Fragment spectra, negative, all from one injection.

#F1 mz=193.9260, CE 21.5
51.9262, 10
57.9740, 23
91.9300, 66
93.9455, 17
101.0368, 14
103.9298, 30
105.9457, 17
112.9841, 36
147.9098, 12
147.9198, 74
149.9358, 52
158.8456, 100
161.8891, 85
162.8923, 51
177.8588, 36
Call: Likely inorganic or metal-containing ion. Confidence 0.80. The spectrum may be mixed. Eluted at 1957 s.

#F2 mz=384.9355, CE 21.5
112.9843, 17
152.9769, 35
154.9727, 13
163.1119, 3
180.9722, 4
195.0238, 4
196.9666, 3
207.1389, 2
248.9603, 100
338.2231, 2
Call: Likely inorganic or metal-containing ion. Confidence 0.80. Eluted at 1959 s.

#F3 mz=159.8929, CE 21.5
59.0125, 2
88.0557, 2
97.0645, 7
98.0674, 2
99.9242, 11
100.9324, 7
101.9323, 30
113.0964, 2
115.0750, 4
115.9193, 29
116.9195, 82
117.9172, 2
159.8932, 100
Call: Likely inorganic or metal-containing ion. Confidence 0.80. The spectrum may be mixed. Eluted at 1957 s.

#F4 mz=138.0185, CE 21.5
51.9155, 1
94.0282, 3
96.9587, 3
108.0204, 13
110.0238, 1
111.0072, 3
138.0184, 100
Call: Likely inorganic or metal-containing ion. A better scan would help confirm this. Confidence 0.78. Eluted at 1961 s.

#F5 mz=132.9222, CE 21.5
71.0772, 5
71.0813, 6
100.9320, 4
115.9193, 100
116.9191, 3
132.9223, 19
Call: Likely inorganic or metal-containing ion. A better scan would help confirm this. Confidence 0.78. Eluted at 1963 s.

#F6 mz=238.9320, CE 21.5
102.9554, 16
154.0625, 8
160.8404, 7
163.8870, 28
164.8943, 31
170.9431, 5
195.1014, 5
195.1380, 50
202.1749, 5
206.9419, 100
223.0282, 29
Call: Likely inorganic or metal-containing ion. Confidence 0.80. Eluted at 1957 s.

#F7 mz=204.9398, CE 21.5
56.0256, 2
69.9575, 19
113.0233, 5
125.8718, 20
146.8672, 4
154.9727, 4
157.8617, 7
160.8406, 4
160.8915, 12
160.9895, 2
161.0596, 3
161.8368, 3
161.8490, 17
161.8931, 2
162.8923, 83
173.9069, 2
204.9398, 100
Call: Likely inorganic or metal-containing ion. Confidence 0.80. Eluted at 1960 s.

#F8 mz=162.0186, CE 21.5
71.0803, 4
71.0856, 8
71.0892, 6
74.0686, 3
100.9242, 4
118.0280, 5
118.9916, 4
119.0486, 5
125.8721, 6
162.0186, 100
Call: Likely inorganic or metal-containing ion. A better scan would help confirm this. Confidence 0.78. Eluted at 1959 s.

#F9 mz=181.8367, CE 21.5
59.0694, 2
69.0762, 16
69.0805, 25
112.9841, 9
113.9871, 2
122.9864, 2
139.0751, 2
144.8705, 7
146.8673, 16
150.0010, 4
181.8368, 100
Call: Likely inorganic or metal-containing ion. A better scan would help confirm this. Confidence 0.78. Eluted at 1958 s.

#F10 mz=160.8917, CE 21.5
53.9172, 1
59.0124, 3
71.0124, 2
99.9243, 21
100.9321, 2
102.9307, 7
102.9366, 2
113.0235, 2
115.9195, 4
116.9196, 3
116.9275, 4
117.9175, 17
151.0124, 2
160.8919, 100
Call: Likely inorganic or metal-containing ion. Confidence 0.80. The spectrum may be mixed. Eluted at 1962 s.

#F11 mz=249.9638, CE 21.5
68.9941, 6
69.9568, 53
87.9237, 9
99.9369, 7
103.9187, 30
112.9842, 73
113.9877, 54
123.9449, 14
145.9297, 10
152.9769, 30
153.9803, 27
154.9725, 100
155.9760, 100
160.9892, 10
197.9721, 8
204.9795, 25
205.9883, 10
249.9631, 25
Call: Likely inorganic or metal-containing ion. Confidence 0.80. The spectrum may be mixed. Eluted at 1960 s.

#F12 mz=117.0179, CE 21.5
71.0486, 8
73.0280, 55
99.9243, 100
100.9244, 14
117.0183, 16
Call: Likely inorganic or metal-containing ion. Confidence 0.80. The spectrum may be mixed. Eluted at 1962 s.

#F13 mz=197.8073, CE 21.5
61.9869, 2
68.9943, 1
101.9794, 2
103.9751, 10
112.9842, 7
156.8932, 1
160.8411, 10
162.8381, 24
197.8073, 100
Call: Likely inorganic or metal-containing ion. Confidence 0.80. Eluted at 1962 s.

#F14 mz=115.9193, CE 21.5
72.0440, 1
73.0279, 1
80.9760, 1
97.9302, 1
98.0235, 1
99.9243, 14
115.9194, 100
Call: Likely inorganic or metal-containing ion. A better scan would help confirm this. Confidence 0.78. Eluted at 1963 s.

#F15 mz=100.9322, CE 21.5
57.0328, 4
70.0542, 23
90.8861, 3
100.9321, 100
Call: Likely inorganic or metal-containing ion. A better scan would help confirm this. Confidence 0.78. Eluted at 1963 s.

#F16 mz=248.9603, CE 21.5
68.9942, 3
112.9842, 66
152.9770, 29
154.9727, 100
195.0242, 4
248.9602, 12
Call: Likely inorganic or metal-containing ion. Confidence 0.80. Eluted at 1961 s.

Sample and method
Species: Solanum lycopersicum
Instrument: Thermo Q Exactive Plus Orbitrap
Preparation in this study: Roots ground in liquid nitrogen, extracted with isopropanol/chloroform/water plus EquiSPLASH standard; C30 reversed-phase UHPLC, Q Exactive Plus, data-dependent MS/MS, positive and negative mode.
Run details: treatment: control (no waterlogging); strain: Moneymaker; material: roots; method: C30 reversed phase, negative mode; extract: isopropanol/chloroform/methanol lipid extraction
Project: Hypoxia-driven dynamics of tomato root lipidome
